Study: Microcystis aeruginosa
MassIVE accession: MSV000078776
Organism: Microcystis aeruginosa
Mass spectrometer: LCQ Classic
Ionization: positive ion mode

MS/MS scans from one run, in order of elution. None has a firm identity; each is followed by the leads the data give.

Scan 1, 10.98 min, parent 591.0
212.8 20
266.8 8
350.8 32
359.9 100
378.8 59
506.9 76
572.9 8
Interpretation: Reads as inorganic or metal-containing ion. (p = 0.65)

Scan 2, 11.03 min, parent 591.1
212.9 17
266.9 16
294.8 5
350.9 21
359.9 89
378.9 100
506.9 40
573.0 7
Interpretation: Reads as inorganic or metal-containing ion. (p = 0.65)

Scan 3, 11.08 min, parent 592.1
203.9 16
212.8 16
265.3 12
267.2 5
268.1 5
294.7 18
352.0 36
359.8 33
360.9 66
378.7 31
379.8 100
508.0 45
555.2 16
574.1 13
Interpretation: Reads as inorganic or metal-containing ion. (p = 0.65)

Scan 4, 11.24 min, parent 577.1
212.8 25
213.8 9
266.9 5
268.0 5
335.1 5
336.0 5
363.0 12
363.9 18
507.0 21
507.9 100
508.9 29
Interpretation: Reads as inorganic or metal-containing ion. (p = 0.65)

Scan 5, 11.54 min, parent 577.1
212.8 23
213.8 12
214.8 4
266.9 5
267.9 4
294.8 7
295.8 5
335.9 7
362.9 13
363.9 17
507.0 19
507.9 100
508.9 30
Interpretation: Reads as inorganic or metal-containing ion. (p = 0.65)

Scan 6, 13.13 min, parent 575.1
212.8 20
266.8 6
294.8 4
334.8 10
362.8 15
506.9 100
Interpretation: Reads as inorganic or metal-containing ion. (p = 0.65)

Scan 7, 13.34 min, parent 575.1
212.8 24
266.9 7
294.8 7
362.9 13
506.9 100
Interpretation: Reads as inorganic or metal-containing ion. (p = 0.65)

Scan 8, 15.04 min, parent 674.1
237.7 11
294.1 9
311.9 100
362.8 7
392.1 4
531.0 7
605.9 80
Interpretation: Reads as inorganic or metal-containing ion. (p = 0.65)

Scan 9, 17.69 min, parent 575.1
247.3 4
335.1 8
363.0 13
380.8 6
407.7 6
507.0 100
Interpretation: Reads as inorganic or metal-containing ion. (p = 0.65)
